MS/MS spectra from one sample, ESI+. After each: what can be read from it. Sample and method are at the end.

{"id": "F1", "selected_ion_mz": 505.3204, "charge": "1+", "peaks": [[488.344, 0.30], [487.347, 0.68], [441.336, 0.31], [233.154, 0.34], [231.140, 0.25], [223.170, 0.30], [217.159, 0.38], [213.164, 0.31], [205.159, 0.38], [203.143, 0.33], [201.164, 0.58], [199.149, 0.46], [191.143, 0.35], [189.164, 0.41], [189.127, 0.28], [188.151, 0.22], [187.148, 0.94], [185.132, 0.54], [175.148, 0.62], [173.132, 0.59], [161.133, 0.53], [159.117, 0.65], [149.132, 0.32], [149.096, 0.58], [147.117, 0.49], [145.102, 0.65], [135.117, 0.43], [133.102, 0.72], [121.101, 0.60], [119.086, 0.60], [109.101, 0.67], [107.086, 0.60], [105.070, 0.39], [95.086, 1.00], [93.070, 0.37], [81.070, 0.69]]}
By mass alone: 173.132 C13H17+, 161.133 C12H17+, 159.117 C12H15+, 149.132 C11H17+, 147.117 C11H15+, 145.102 C11H13+, 135.117 C10H15+, 133.102 C10H13+, 121.101 C9H13+, 119.086 C9H11+, 109.101 C8H13+, 107.086 C8H11+, 105.070 C8H9+, 95.086 C7H11+, 93.070 C7H9+, 81.070 C6H9+. Eluted at 253 s.

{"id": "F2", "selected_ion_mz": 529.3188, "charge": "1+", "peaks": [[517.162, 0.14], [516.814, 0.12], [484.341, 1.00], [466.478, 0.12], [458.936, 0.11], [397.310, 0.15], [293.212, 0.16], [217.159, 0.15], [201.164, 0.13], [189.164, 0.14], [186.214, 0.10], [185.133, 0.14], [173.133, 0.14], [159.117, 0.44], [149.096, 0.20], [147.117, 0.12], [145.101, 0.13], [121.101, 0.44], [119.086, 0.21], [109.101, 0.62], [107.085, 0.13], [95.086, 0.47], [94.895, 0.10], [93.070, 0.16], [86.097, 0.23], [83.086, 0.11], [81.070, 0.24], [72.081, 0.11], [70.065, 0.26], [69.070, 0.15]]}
By mass alone: 173.133 C13H17+, 159.117 C12H15+, 149.096 C10H13O+, 147.117 C11H15+, 145.101 C11H13+, 121.101 C9H13+, 119.086 C9H11+, 109.101 C8H13+, 107.085 C8H11+, 95.086 C7H11+, 93.070 C7H9+, 86.097 C5H12N+, 83.086 C6H11+, 81.070 C6H9+, 72.081 C4H10N+, 70.065 C4H8N+, 69.070 C5H9+. Often a marker: 86.097 (leucine or isoleucine immonium), 70.065 (proline immonium); isomers are possible. Eluted at 253 s.

{"id": "F3", "selected_ion_mz": 407.2792, "charge": "1+", "peaks": [[389.271, 0.19, "C24H37O4+ (loss of H2O)"], [373.275, 0.24], [372.261, 0.09], [371.259, 0.42, "C24H35O3+ (loss of 2 H2O)"], [355.264, 1.00], [354.251, 0.25], [353.248, 0.83, "C24H33O2+ (loss of 3 H2O)"], [343.264, 0.13, "C23H35O2+ (loss of CH2O2 + H2O)"], [337.253, 0.09], [336.241, 0.09], [335.237, 0.33, "C24H31O+ (loss of H8O4)"], [227.143, 0.09], [213.165, 0.11, "C16H21+ (loss of C8H18O5)"], [211.149, 0.11, "C16H19+ (loss of C8H20O5)"], [199.148, 0.10, "C15H19+"], [185.133, 0.12, "C14H17+"], [177.128, 0.08, "C12H17O+"], [175.112, 0.12, "C12H15O+"], [173.133, 0.10, "C13H17+"], [161.133, 0.11, "C12H17+"], [159.117, 0.22, "C12H15+"], [157.101, 0.14, "C12H13+"], [147.117, 0.17, "C11H15+"], [145.101, 0.18, "C11H13+"], [135.117, 0.20, "C10H15+"], [133.102, 0.16, "C10H13+"], [131.086, 0.09, "C10H11+"], [121.101, 0.11, "C9H13+"], [119.086, 0.13, "C9H11+"], [109.101, 0.16, "C8H13+"], [107.086, 0.14, "C8H11+"], [105.070, 0.15, "C8H9+"], [101.060, 0.08, "C5H9O2+"], [95.086, 0.23, "C7H11+"], [93.070, 0.13, "C7H9+"], [81.070, 0.22, "C6H9+"]]}
The ion is C24H39O5+. Class: Steroids and steroid derivatives. (p = 1.00). Eluted at 258 s.

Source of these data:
Source: Mus musculus
Mass spectrometer: QExactive
Study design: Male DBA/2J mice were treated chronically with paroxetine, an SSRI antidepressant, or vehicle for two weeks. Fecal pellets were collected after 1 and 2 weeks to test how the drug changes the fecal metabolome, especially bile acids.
Strain: DBA/2J
Material: feces
Time: 1 week
Data set: Mouse Paroxetine administration
Keywords: fecal metabolome, paroxetine, mouse
